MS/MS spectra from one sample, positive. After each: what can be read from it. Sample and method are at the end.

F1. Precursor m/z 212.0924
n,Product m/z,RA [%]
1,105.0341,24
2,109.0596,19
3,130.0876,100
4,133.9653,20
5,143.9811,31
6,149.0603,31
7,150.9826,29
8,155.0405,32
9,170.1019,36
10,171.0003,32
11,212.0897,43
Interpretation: Ion formula probably C10H14NO4+. This spectrum alone may not be enough to confirm it. It comes off at 446 s.

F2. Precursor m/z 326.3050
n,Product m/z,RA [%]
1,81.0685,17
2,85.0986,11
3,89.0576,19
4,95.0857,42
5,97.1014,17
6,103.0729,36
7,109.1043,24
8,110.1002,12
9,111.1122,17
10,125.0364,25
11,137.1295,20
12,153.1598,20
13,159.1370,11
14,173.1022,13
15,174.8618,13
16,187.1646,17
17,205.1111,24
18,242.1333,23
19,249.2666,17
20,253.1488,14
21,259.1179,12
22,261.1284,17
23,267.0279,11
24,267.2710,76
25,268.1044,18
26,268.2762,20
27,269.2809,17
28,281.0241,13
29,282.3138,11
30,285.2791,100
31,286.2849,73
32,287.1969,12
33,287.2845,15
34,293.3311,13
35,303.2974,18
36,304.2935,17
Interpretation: Composition C20H40NO2+; not identified further. It comes off at 453 s.

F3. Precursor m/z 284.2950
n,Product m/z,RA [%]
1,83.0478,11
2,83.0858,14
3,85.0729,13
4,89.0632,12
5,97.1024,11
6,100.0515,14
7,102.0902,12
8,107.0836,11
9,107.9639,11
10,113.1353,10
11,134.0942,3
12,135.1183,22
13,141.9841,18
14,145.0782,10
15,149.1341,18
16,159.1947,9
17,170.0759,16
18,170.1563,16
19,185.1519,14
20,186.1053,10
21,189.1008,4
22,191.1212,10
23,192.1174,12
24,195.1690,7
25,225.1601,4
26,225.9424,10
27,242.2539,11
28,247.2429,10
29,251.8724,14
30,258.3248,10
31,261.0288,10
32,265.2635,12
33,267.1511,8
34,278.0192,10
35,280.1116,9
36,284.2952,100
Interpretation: Ion formula probably C18H38NO+. It comes off at 472 s.

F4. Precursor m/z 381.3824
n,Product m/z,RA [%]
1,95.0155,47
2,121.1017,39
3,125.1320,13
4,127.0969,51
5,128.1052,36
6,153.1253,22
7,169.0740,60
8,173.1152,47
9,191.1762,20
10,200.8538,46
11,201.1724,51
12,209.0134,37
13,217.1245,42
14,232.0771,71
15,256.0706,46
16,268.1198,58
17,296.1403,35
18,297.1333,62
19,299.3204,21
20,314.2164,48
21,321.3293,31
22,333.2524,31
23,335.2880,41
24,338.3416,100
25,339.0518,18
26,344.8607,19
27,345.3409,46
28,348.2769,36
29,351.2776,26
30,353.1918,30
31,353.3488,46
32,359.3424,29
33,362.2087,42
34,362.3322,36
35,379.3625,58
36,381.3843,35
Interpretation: Losses from the precursor: C2H4 to 353.3488. Low-mass fragments fit 125.1320 C9H17+, 121.1017 C9H13+. Formula: undetermined. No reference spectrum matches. It comes off at 481 s.

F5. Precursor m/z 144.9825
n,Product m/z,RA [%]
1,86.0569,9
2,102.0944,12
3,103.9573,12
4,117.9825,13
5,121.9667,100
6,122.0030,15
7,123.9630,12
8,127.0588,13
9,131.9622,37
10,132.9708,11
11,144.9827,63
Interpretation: Likely inorganic or metal-containing ion. Estimated probability 0.80. It comes off at 490 s.

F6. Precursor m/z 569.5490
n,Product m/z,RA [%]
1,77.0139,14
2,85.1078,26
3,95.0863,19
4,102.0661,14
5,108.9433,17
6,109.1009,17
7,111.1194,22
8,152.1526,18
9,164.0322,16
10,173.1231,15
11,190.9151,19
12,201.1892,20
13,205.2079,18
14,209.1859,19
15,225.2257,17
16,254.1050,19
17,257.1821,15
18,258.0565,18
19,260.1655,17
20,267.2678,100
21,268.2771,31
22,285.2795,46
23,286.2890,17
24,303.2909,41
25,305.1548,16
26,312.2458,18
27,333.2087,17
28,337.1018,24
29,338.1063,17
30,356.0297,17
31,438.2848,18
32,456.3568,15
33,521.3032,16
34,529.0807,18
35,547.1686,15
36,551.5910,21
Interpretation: Ion formula probably C36H73O4+. Much of the strong signal is not assigned to this ion. It comes off at 501 s.

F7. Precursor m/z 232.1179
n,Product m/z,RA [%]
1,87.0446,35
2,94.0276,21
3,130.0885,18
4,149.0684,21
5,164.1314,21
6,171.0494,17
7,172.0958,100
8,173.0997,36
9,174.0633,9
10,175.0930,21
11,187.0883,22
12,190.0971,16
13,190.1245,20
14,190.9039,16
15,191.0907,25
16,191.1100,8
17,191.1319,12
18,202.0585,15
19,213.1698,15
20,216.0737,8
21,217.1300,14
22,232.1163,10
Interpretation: Ion formula probably C10H18NO5+. This ion alone may not settle the call. It comes off at 505 s.

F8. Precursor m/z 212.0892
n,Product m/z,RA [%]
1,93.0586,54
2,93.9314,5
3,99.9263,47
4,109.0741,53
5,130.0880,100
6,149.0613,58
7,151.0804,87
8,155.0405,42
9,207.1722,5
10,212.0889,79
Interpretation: Composition C8H15NNaO4+; not identified further. This ion alone may not settle the call. It comes off at 512 s.

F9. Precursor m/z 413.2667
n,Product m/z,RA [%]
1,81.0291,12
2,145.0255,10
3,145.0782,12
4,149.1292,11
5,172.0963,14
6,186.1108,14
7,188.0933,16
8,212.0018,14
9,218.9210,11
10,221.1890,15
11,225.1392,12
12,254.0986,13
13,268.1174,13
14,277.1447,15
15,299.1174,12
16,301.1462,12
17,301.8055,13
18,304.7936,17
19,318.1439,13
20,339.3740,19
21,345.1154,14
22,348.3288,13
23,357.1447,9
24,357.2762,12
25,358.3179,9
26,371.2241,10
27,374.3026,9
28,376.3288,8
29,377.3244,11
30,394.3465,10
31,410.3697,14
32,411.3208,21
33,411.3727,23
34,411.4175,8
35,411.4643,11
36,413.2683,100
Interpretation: Composition C24H38NaO4+; not identified further. This ion alone may not settle the call. Much of the strong signal is not assigned to this ion. It comes off at 518 s.

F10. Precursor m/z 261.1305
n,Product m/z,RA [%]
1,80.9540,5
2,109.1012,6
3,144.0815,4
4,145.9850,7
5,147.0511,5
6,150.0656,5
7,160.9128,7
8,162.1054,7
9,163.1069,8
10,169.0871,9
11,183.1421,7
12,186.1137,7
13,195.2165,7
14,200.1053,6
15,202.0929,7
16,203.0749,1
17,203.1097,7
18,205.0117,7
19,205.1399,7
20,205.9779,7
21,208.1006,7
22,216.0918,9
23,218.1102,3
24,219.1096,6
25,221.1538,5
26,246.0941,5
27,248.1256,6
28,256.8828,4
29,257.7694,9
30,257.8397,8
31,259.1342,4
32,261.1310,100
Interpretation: Low-mass fragments fit 109.1012 C8H13+. Formula: undetermined. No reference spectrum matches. It comes off at 528 s.

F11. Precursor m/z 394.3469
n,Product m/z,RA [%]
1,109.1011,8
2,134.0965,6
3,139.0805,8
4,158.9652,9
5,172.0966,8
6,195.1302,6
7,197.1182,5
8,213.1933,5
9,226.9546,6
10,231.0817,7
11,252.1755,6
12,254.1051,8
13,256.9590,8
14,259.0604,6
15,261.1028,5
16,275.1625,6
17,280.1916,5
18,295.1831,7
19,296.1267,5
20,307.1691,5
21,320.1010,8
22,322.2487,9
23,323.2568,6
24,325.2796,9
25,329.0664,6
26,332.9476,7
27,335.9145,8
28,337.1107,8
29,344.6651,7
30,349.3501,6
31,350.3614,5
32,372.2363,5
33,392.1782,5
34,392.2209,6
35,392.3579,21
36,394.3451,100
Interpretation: Ion formula probably C28H44N+. This spectrum alone may not be enough to confirm it. It comes off at 547 s.

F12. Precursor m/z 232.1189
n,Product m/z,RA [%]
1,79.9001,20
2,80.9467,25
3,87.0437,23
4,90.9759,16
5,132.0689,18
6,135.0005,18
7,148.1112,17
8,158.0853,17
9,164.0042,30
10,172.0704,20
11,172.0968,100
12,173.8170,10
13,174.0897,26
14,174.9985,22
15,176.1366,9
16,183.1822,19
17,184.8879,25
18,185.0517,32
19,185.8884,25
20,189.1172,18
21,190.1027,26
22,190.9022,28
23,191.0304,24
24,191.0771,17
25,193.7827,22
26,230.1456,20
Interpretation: Ion formula probably C10H18NO5+. This scan alone may not settle the call. Much of the strong signal is not assigned to this ion. It comes off at 558 s.

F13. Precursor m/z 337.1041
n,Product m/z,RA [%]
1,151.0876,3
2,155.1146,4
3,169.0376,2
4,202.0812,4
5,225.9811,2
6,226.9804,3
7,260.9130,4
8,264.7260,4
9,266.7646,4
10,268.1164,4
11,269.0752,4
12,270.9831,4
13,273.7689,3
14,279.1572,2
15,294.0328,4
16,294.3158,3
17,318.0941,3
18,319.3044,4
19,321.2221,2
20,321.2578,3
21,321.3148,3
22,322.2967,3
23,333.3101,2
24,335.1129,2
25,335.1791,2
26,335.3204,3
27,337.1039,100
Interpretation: Ion formula probably C18H18NaO5+. This ion alone may not settle the call. It comes off at 573 s.

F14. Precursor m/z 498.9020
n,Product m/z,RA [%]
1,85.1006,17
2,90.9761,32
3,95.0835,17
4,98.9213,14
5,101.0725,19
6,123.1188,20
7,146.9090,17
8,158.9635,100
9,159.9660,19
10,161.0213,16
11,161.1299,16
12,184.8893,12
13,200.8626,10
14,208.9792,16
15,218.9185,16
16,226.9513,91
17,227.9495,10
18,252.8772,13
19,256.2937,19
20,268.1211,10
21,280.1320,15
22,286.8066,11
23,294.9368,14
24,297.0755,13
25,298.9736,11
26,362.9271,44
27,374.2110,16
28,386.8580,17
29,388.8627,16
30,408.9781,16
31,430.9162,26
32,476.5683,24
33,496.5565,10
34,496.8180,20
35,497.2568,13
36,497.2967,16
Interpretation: Low-mass fragments fit 101.0725 C4H9N2O+, 85.1006 C6H13+. Formula: undetermined. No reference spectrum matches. It comes off at 596 s.

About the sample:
Organism or sample type: Homo sapiens
Acquired on: maXis (Bruker Daltonics maXis series)
Preparation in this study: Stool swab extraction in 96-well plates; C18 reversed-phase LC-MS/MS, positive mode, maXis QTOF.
Material: human stool
Title: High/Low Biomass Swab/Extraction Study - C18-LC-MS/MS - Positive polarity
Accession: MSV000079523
